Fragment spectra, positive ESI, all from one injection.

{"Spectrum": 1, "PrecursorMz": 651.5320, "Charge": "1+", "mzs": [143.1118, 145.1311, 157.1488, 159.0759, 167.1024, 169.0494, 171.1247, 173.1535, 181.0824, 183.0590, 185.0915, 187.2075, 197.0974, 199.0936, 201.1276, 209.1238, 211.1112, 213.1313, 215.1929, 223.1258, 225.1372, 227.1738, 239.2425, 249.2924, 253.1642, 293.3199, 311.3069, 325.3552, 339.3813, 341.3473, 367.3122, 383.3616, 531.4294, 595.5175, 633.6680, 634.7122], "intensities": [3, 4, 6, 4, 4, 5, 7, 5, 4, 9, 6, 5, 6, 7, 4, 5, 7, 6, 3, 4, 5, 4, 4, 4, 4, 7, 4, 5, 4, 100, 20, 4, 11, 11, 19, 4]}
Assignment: The ion is C43H71O4+. A better scan would help confirm this. Some main peaks are unassigned, so the spectrum may be mixed. Elutes at 3083 s.

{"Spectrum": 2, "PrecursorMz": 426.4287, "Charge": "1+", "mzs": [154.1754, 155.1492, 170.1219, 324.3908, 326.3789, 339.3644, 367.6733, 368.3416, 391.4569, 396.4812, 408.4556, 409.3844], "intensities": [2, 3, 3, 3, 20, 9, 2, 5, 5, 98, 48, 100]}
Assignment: The ion is C27H56NO2+. A better scan would help confirm this. Some main peaks are unassigned, so the spectrum may be mixed. Elutes at 3096 s.

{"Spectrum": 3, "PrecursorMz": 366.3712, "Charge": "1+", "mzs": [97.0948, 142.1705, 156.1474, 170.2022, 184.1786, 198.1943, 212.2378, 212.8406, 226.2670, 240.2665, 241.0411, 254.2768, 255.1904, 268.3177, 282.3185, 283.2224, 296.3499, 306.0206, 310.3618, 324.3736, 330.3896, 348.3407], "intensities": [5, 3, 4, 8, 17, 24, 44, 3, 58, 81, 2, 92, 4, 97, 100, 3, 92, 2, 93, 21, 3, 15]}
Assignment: Tentative composition C24H48NO+. A better scan would help confirm this. Some main peaks are unassigned, so the spectrum may be mixed. Elutes at 3106 s.

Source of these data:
Sample origin: Homo sapiens
Mass spectrometer: LTQ Orbitrap Velos
Method: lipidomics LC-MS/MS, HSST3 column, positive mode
Time: 24 h
Treatment: icMERS-CoV infection
Material: primary lung fibroblasts
Project: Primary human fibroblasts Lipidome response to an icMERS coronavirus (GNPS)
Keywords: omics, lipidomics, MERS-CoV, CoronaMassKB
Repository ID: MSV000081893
